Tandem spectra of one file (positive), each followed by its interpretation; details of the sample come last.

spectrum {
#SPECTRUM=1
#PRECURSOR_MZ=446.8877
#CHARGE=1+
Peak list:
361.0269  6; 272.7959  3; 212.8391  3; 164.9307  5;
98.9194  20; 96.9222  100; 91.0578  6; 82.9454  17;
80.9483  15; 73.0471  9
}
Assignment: Likely inorganic or metal-containing ion. A better scan would help confirm this. Elutes at 39 s. CE 35.

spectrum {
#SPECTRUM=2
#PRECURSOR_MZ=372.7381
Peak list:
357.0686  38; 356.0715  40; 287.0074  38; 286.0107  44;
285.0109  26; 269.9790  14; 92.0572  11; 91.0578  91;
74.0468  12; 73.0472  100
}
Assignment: Likely inorganic or metal-containing ion. A better scan would help confirm this. The spectrum may be mixed. Elutes at 42 s. CE 35.

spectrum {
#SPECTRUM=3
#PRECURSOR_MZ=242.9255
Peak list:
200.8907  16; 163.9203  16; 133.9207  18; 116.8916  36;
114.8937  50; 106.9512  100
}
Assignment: Likely inorganic or metal-containing ion. Elutes at 39 s. CE 35.

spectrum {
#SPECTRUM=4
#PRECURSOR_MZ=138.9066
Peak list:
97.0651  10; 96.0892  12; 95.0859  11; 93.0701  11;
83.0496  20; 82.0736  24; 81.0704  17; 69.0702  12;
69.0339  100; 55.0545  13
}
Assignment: No formula scored well. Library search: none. The spectrum may be mixed. Elutes at 43 s. CE 35.

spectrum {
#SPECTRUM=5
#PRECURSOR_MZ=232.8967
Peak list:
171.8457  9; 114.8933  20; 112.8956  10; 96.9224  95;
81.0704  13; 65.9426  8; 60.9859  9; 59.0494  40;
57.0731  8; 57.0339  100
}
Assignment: Likely inorganic or metal-containing ion. Elutes at 40 s. CE 35.

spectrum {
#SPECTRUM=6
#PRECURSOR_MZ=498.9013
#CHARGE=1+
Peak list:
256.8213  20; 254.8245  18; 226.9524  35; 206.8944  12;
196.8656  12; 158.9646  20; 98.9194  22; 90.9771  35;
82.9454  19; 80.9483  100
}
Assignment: Likely inorganic or metal-containing ion. Elutes at 39 s. CE 35.

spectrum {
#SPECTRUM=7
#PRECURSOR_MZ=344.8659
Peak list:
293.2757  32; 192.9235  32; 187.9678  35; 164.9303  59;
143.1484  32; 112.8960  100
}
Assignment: Likely inorganic or metal-containing ion. Elutes at 41 s. CE 35.

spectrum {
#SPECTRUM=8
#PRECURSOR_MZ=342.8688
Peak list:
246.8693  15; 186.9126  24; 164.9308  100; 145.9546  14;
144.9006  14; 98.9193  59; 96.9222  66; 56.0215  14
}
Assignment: Likely inorganic or metal-containing ion. The spectrum may be mixed. Elutes at 41 s. CE 35.

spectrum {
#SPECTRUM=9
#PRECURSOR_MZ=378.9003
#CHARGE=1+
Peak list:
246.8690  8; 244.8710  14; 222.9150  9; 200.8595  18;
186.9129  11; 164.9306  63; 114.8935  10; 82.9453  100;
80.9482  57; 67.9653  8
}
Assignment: Likely inorganic or metal-containing ion. Elutes at 39 s. CE 35.

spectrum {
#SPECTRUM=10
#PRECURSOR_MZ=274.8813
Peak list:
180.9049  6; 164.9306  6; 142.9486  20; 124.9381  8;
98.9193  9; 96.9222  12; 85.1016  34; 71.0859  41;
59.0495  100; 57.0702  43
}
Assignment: Small ions: 71.0859 C5H11+, 59.0495 C3H7O+, 57.0702 C4H9+. No formula scored well. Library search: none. The spectrum may be mixed. Elutes at 41 s. CE 35.

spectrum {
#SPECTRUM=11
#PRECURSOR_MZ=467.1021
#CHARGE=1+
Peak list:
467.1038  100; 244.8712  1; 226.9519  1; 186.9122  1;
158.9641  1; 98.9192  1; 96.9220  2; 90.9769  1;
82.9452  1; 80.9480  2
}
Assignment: Likely inorganic or metal-containing ion. Elutes at 37 s. CE 35.

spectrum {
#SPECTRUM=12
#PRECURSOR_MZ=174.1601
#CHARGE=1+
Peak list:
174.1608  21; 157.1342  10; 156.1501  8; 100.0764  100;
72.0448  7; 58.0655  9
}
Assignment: Tentatively N-[3-(3-aminopropylamino)propyl]acetamide, CC(=O)NCCCNCCCN (C8H19N3O, [M+H]+). Class: Carboxylic acids and derivatives. Elutes at 40 s. CE 35.
Chance of each structure for C8H19N3O [M+H]+: N-[3-(3-aminopropylamino)propyl]acetamide, CC(=O)NCCCNCCCN: 65%; not listed: 35%

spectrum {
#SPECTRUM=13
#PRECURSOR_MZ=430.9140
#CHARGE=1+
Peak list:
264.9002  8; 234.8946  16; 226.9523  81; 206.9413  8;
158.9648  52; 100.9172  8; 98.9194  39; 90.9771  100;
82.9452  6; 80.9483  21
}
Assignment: Probably not a sample metabolite as such: salt cluster ion, C6H6O12Na7+. Elutes at 38 s. CE 35.

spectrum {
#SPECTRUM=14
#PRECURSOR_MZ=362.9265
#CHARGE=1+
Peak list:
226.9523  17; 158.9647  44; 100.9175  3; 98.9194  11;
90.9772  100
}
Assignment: Likely inorganic or metal-containing ion. Elutes at 38 s. CE 35.

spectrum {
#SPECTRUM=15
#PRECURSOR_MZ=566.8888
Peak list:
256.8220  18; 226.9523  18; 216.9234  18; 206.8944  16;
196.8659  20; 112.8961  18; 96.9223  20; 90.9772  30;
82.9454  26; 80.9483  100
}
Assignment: Likely inorganic or metal-containing ion. The spectrum may be mixed. Elutes at 39 s. CE 35.

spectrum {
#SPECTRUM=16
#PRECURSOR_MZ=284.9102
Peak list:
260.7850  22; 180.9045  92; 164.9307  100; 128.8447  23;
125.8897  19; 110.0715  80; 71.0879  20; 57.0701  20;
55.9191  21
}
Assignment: Likely inorganic or metal-containing ion. A better scan would help confirm this. Elutes at 41 s. CE 35.

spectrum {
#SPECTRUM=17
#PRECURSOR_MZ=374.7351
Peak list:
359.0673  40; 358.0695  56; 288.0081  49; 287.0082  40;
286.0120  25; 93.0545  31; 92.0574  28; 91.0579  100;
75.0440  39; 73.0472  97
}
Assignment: Likely inorganic or metal-containing ion. A better scan would help confirm this. The spectrum may be mixed. Elutes at 43 s. CE 35.

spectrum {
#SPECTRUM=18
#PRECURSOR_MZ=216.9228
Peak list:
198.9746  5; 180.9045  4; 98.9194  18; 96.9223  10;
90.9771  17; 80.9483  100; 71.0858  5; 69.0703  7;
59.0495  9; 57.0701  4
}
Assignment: Probably not a sample metabolite as such: salt cluster ion, C2O2ClF3Na3+. Elutes at 40 s. CE 35.

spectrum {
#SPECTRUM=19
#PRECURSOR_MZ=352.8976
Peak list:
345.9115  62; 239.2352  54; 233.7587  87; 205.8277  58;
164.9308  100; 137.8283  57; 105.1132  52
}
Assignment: Likely inorganic or metal-containing ion. The spectrum may be mixed. Elutes at 41 s. CE 35.

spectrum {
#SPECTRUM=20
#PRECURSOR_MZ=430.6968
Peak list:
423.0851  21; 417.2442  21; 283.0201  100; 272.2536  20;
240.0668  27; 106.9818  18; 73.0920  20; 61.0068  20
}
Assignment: Likely inorganic or metal-containing ion. A better scan would help confirm this. Elutes at 42 s. CE 35.

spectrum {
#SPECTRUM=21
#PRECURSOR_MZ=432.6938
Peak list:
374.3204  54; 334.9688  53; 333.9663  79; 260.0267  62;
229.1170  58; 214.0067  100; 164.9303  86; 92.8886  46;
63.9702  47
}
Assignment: Likely inorganic or metal-containing ion. A better scan would help confirm this. Elutes at 42 s. CE 35.

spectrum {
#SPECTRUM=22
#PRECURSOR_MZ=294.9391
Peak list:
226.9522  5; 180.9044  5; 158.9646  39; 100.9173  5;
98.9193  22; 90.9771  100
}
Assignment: Likely inorganic or metal-containing ion. Elutes at 39 s. CE 35.

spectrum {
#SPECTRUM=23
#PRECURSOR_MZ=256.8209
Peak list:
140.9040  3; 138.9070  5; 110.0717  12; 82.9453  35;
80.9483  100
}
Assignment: Likely inorganic or metal-containing ion. Elutes at 42 s. CE 35.

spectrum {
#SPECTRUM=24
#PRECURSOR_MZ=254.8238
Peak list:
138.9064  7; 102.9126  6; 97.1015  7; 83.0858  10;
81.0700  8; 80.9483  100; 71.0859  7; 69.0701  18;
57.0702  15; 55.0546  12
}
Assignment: Probably not a sample metabolite as such: salt cluster ion, Cl4Na5+. Elutes at 42 s. CE 35.

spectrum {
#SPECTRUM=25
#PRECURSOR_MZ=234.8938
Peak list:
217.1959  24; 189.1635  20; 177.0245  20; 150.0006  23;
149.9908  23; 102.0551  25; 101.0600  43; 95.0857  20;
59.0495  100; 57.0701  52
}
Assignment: No formula scored well. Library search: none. Elutes at 41 s. CE 35.

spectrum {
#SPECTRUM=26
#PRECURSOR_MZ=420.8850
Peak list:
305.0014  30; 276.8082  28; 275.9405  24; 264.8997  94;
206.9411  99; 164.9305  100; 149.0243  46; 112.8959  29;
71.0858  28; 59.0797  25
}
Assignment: Likely inorganic or metal-containing ion. Elutes at 41 s. CE 35.

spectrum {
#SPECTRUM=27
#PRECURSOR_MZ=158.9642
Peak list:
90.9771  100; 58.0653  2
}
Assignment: Likely inorganic or metal-containing ion. Elutes at 39 s. CE 35.

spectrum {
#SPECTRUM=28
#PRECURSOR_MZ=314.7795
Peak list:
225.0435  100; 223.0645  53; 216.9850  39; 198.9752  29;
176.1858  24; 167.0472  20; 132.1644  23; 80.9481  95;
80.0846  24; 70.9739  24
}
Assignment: Likely siloxane background ion. Elutes at 42 s. CE 35.

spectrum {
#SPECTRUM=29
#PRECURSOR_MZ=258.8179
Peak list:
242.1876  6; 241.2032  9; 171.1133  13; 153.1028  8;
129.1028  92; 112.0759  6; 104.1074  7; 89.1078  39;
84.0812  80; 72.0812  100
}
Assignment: Likely inorganic or metal-containing ion. A better scan would help confirm this. The spectrum may be mixed. Elutes at 42 s. CE 35.

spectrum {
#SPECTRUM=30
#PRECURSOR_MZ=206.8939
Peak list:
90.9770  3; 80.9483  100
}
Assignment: Probably not a sample metabolite as such: salt cluster ion, CHO2Cl2Na4+. Elutes at 41 s. CE 35.

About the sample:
Species: Vibrio cholerae
Instrument: Thermo Fusion Orbitrap
Study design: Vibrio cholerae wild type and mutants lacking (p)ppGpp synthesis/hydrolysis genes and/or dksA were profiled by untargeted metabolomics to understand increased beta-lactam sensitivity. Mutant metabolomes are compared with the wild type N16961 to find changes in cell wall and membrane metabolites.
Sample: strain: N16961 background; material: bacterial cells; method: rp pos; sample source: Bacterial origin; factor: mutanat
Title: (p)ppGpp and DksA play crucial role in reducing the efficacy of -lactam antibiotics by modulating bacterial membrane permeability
